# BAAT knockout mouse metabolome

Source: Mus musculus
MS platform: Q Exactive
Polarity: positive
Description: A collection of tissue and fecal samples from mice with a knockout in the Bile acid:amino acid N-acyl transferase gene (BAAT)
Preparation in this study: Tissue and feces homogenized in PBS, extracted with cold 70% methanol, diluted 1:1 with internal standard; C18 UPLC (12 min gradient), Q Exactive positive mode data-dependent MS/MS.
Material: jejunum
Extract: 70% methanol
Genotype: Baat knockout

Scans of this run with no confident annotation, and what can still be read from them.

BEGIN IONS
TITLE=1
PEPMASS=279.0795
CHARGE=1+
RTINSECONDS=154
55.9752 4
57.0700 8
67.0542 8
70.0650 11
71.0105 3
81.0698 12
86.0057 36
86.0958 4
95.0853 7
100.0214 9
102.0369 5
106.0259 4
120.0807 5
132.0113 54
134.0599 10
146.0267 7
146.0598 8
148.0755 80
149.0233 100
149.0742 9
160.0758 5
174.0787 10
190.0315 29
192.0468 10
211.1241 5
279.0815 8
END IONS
Likely O=C(O)C1CSC(Cc2c[nH]c3ccc(O)cc23)N1 (C13H14N2O3S, [M+H]+). Likely class: Carboxylic acids and derivatives. Estimated probability 0.70.
Chance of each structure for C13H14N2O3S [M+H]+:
- O=C(O)C1CSC(Cc2c[nH]c3ccc(O)cc23)N1 (70%)
- something else (30%)
Annotated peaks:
- 279.0815: C13H15N2O3S+ (precursor)
- 192.0468: C10H10NOS+ loss of C3H5NO2
- 190.0315: C10H8NOS+ loss of C3H7NO2
- 160.0758: C10H10NO+
- 149.0233: C8H5O3+
- 148.0755: C9H10NO+
- 146.0598: C9H8NO+
- 146.0267: C5H8NO2S+
- 134.0599: C8H8NO+
- 132.0113: C4H6NO2S+
- 120.0807: C8H10N+
- 102.0369: C4H8NS+
- 100.0214: C4H6NS+
- 95.0853: C7H11+
- 86.0057: C3H4NS+
- 81.0698: C6H9+
- 70.0650: C4H8N+
- 67.0542: C5H7+
- 57.0700: C4H9+

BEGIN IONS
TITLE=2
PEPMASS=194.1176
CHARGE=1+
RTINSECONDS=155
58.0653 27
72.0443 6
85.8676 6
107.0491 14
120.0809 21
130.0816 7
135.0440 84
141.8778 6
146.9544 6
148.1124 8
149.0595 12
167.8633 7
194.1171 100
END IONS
Tentatively (4-carboxyphenyl)methyl-trimethylazanium, C[N+](C)(C)Cc1ccc(C(=O)O)cc1 (C11H16NO2, [M]+). Estimated probability 0.54.
Chance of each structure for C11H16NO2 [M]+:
- (4-carboxyphenyl)methyl-trimethylazanium, C[N+](C)(C)Cc1ccc(C(=O)O)cc1 (54%)
- (3-carboxyphenyl)methyl-trimethylazanium, C[N+](C)(C)Cc1cccc(C(=O)O)c1 (6%)
- something else (40%)
Annotated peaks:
- 194.1171: C11H16NO2+ (precursor)
- 149.0595: C9H9O2+ loss of C2H7N
- 148.1124: C10H14N+ loss of CH2O2
- 135.0440: C8H7O2+ loss of C3H9N
- 120.0809: C8H10N+ loss of C3H6O2
- 107.0491: C7H7O+ loss of C4H9NO
- 72.0443: C3H6NO+
- 58.0653: C3H8N+

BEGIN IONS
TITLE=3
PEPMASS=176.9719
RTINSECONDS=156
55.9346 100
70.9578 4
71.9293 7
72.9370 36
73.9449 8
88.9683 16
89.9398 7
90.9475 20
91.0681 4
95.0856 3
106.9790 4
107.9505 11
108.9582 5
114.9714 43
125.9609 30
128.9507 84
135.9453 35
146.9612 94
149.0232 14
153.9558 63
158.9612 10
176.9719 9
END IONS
Reads as inorganic or metal-containing ion. Estimated probability 0.80.

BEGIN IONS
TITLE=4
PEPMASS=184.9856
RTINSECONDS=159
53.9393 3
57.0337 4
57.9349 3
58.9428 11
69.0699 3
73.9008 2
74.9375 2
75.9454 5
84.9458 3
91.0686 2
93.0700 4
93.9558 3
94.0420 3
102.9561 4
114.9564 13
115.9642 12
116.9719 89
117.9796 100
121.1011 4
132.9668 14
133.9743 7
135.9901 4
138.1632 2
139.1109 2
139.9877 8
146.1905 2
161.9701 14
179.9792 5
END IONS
Reads as inorganic or metal-containing ion. Estimated probability 0.80.

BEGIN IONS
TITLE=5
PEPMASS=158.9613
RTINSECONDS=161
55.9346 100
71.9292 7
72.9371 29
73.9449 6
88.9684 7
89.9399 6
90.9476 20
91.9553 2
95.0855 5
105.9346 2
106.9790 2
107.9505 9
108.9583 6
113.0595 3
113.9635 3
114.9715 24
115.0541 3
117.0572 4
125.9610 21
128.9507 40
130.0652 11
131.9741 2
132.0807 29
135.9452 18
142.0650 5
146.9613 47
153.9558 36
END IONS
Reads as inorganic or metal-containing ion. Estimated probability 0.80.

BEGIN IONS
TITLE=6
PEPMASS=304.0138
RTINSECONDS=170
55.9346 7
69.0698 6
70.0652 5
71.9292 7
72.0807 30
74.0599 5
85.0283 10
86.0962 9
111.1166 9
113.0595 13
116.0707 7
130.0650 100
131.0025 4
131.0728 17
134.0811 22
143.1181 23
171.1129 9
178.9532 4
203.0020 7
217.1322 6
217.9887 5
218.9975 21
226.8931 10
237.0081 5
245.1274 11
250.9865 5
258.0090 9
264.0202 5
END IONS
Low-mass fragments fit 113.0595 C6H9O2+, 86.0962 C5H12N+, 85.0283 C4H5O2+, 74.0599 C3H8NO+, 72.0807 C4H10N+, 70.0652 C4H8N+, 69.0698 C5H9+. Tentative formulas, best first: C12H12Cl2NO4+ (67% of fragment height).

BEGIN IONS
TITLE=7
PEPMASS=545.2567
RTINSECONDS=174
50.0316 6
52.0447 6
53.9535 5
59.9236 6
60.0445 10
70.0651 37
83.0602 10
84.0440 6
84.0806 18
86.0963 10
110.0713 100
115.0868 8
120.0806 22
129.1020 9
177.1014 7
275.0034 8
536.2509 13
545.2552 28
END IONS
Low-mass fragments fit 129.1020 C6H13N2O+, 120.0806 C8H10N+, 115.0868 C5H11N2O+, 110.0713 C5H8N3+, 86.0963 C5H12N+, 84.0806 C5H10N+, 84.0440 C4H6NO+, 83.0602 C4H7N2+, 70.0651 C4H8N+, 60.0445 C2H6NO+. Often a marker: 120.0806 (phenylalanine immonium), 110.0713 (histidine immonium), 84.0806 (lysine or pipecolate immonium); isomers are possible.

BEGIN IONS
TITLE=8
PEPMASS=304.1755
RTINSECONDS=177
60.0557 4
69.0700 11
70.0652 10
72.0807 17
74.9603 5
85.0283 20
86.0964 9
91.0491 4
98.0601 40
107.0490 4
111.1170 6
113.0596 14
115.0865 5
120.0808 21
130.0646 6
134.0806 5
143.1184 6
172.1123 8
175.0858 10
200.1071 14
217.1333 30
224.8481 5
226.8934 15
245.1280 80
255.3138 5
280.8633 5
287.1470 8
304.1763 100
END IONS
[M+H]+ of C15H21N5O2; probably N=C(N)NCCCC1NC(=O)C(Cc2ccccc2)NC1=O or a near isomer. Estimated probability 0.76.
Chance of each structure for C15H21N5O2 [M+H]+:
- N=C(N)NCCCC1NC(=O)C(Cc2ccccc2)NC1=O (76%)
- something else (24%)
Annotated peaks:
- 304.1763: C15H22N5O2+ (precursor)
- 245.1280: C14H17N2O2+ loss of CH5N3
- 217.1333: C13H17N2O+ loss of C2H5N3O
- 200.1071: C13H14NO+
- 175.0858: C10H11N2O+
- 172.1123: C12H14N+
- 143.1184: C7H15N2O+
- 130.0646: C9H8N+
- 120.0808: C8H10N+
- 115.0865: C5H11N2O+
- 113.0596: C6H9O2+
- 111.1170: C8H15+
- 107.0490: C7H7O+
- 98.0601: C5H8NO+
- 86.0964: C5H12N+
- 85.0283: C4H5O2+
- 72.0807: C4H10N+
- 70.0652: C4H8N+
- 69.0700: C5H9+

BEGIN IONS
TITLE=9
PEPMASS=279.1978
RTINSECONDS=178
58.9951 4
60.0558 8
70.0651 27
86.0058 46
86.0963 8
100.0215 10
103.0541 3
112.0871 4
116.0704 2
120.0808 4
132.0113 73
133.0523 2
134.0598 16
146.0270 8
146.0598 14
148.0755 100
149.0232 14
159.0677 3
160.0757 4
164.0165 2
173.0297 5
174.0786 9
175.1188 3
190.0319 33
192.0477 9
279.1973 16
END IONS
Low-mass fragments fit 70.0651 C4H8N+. Often a marker: 70.0651 (proline immonium); isomers are possible.

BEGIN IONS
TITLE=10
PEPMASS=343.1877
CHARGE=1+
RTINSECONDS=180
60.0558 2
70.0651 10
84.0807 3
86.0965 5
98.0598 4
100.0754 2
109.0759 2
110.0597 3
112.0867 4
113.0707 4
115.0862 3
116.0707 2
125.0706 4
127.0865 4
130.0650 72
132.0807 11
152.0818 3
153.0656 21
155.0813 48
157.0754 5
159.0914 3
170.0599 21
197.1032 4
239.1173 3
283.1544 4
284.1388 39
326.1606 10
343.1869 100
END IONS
Tentatively NC(N)=NCCCC1NC(=O)C(Cc2c[nH]c3ccccc23)NC1=O or a related isomer (C17H22N6O2, [M+H]+). Likely class: Indoles and derivatives. Estimated probability 0.61.
Chance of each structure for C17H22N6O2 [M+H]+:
- NC(N)=NCCCC1NC(=O)C(Cc2c[nH]c3ccccc23)NC1=O (61%)
- something else (39%)
Annotated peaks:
- 343.1869: C17H23N6O2+ (precursor)
- 326.1606: C17H20N5O2+ loss of NH3
- 284.1388: C16H18N3O2+ loss of CH5N3
- 283.1544: C16H19N4O+ loss of CH4N2O
- 197.1032: C8H13N4O2+
- 170.0599: C11H8NO+
- 159.0914: C10H11N2+
- 157.0754: C10H9N2+
- 155.0813: C7H11N2O2+
- 153.0656: C7H9N2O2+
- 132.0807: C9H10N+
- 130.0650: C9H8N+
- 127.0865: C6H11N2O+
- 125.0706: C6H9N2O+
- 115.0862: C5H11N2O+
- 113.0707: C5H9N2O+
- 112.0867: C5H10N3+
- 110.0597: C6H8NO+
- 98.0598: C5H8NO+
- 86.0965: C5H12N+
- 70.0651: C4H8N+

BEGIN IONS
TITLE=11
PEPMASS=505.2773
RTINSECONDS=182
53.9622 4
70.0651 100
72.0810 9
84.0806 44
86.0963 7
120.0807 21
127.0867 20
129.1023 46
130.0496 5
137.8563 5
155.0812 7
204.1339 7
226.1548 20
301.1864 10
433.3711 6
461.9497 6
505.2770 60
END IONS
Likely formula C24H36N6O6 ([M+H]+, ion C24H37N6O6+). Estimated probability 0.90.
Chance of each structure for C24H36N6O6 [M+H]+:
- NCCCCC(NC(=O)C1CCCN1C(=O)CNC(=O)C(N)Cc1ccccc1)C(=O)NCC(=O)O (in silico) (16%)
- something else (84%)
Annotated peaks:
- 505.2770: C24H37N6O6+ (precursor)
- 301.1864: C13H25N4O4+
- 226.1548: C11H20N3O2+
- 204.1339: C8H18N3O3+
- 155.0812: C7H11N2O2+
- 130.0496: C5H8NO3+
- 129.1023: C6H13N2O+
- 127.0867: C6H11N2O+
- 120.0807: C8H10N+
- 86.0963: C5H12N+
- 84.0806: C5H10N+
- 72.0810: C4H10N+
- 70.0651: C4H8N+

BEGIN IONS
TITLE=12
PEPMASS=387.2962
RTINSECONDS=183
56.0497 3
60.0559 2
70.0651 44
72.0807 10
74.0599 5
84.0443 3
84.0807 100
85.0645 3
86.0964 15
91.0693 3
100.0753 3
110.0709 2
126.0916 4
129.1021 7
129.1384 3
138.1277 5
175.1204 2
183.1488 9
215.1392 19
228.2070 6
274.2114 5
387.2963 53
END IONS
Likely formula C19H38N4O4 ([M+H]+, ion C19H39N4O4+). Estimated probability 0.84.
Chance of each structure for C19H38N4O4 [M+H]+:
- CCC(C)C(NC(=O)C(NC(=O)C(N)CCCCN(C)C)C(C)C)C(=O)O (in silico) (5%)
- CC(C)CC(NC(=O)C(NC(=O)C(N)CCCCN(C)C)C(C)C)C(=O)O (in silico) (5%)
- something else (90%)
Annotated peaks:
- 387.2963: C19H39N4O4+ (precursor)
- 274.2114: C13H28N3O3+
- 228.2070: C12H26N3O+
- 215.1392: C10H19N2O3+
- 183.1488: C10H19N2O+
- 138.1277: C9H16N+
- 129.1021: C6H13N2O+
- 126.0916: C7H12NO+
- 86.0964: C5H12N+
- 84.0807: C5H10N+
- 74.0599: C3H8NO+
- 72.0807: C4H10N+
- 70.0651: C4H8N+

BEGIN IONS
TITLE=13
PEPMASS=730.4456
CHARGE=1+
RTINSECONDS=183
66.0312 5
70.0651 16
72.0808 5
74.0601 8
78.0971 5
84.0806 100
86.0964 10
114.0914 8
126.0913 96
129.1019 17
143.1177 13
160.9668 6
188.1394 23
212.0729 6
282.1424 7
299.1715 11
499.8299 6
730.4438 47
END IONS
Ion formula probably C32H60N9O10+. Another ion of the same compound would help confirm this. Estimated probability 0.57.
Annotated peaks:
- 730.4438: C32H60N9O10+ (precursor)
- 282.1424: C9H16N9O2+
- 188.1394: C8H18N3O2+
- 143.1177: C7H15N2O+
- 129.1019: C6H13N2O+
- 126.0913: C7H12NO+
- 114.0914: C6H12NO+
- 86.0964: C5H12N+
- 84.0806: C5H10N+
- 74.0601: C3H8NO+
- 72.0808: C4H10N+
- 70.0651: C4H8N+

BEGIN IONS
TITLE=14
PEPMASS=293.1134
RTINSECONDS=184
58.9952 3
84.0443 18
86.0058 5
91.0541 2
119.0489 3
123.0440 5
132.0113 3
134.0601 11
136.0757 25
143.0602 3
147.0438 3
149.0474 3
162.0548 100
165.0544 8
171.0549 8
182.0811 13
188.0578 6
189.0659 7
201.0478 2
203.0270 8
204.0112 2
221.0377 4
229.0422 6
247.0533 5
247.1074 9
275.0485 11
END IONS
Likely formula C14H16N2O5 ([M+H]+, ion C14H17N2O5+). Estimated probability 0.77.
Annotated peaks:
- 247.1074: C13H15N2O3+ loss of CH2O2
- 189.0659: C10H9N2O2+
- 182.0811: C9H12NO3+
- 171.0549: C10H7N2O+
- 165.0544: C9H9O3+
- 162.0548: C9H8NO2+
- 136.0757: C8H10NO+
- 134.0601: C8H8NO+
- 123.0440: C7H7O2+
- 84.0443: C4H6NO+

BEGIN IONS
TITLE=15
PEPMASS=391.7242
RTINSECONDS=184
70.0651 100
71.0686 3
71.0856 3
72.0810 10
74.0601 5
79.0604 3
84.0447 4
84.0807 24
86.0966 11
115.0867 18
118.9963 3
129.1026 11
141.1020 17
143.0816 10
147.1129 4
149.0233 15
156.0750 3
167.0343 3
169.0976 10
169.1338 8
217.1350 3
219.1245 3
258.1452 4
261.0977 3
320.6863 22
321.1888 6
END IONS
Low-mass fragments fit 169.1338 C9H17N2O+, 143.0816 C6H11N2O2+, 141.1020 C7H13N2O+, 129.1026 C6H13N2O+, 115.0867 C5H11N2O+, 86.0966 C5H12N+, 84.0807 C5H10N+, 72.0810 C4H10N+, 70.0651 C4H8N+. Often a marker: 84.0807 (lysine or pipecolate immonium), 70.0651 (proline immonium); isomers are possible.

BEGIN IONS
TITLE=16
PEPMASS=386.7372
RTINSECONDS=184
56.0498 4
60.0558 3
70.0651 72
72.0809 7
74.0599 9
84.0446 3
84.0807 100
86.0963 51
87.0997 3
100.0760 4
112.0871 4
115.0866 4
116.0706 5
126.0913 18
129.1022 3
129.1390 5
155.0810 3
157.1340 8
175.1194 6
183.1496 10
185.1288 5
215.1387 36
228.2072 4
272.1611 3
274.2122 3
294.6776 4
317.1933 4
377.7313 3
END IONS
Low-mass fragments fit 157.1340 C8H17N2O+, 129.1390 C7H17N2+, 126.0913 C7H12NO+, 86.0963 C5H12N+, 84.0807 C5H10N+, 74.0599 C3H8NO+, 72.0809 C4H10N+, 70.0651 C4H8N+. Often a marker: 86.0963 (leucine or isoleucine immonium), 84.0807 (lysine or pipecolate immonium), 70.0651 (proline immonium); isomers are possible.

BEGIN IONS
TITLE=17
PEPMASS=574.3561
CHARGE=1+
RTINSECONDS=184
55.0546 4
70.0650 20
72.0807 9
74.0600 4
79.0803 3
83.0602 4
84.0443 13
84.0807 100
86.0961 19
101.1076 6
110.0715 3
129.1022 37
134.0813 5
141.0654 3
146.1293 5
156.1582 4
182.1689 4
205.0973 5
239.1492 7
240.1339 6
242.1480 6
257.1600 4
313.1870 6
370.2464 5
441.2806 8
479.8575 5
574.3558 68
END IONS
Ion formula probably C25H48N7O8+. Estimated probability 0.59.
Annotated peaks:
- 574.3558: C25H48N7O8+ (precursor)
- 441.2806: C20H37N6O5+
- 313.1870: C14H25N4O4+
- 240.1339: C11H18N3O3+
- 205.0973: C11H13N2O2+
- 146.1293: C6H16N3O+
- 134.0813: C5H12NO3+
- 129.1022: C6H13N2O+
- 101.1076: C5H13N2+
- 86.0961: C5H12N+
- 84.0807: C5H10N+
- 84.0443: C4H6NO+
- 83.0602: C4H7N2+
- 72.0807: C4H10N+
- 70.0650: C4H8N+

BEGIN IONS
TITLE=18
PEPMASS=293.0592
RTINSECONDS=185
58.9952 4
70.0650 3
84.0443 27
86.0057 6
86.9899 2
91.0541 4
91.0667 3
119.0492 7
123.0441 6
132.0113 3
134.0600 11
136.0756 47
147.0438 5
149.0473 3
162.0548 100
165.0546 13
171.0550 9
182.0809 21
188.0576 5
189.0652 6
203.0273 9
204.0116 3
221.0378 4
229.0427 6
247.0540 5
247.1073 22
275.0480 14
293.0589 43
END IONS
Neutral losses: H2O to 275.0480. Tentative formulas, best first: C13H13N2O4S+ (93% of fragment height). The first would be C13H12N2O4S as [M+H]+. Assuming C13H13N2O4S+: peaks explained: 275.0480 C13H11N2O3S+, 247.0540 C12H11N2O2S+, 229.0427 C12H9N2OS+, 203.0273 C10H7N2OS+, 189.0652 C10H9N2O2+, 171.0550 C10H7N2O+, 165.0546 C9H9O3+, 162.0548 C9H8NO2+, 147.0438 C9H7O2+, 136.0756 C8H10NO+, 134.0600 C8H8NO+, 123.0441 C7H7O2+, 119.0492 C8H7O+, 91.0541 C7H7+, 86.0057 C3H4NS+, 84.0443 C4H6NO+.

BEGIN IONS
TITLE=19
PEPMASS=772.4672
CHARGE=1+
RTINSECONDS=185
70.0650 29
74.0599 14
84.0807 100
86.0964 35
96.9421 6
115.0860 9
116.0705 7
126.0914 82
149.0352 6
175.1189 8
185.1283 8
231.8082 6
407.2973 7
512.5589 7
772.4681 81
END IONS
Ion formula probably C33H62N11O10+. Estimated probability 0.75.
Annotated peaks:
- 772.4681: C33H62N11O10+ (precursor)
- 185.1283: C9H17N2O2+
- 175.1189: C6H15N4O2+
- 149.0352: C7H5N2O2+
- 126.0914: C7H12NO+
- 116.0705: C5H10NO2+
- 115.0860: C5H11N2O+
- 86.0964: C5H12N+
- 84.0807: C5H10N+
- 74.0599: C3H8NO+
- 70.0650: C4H8N+
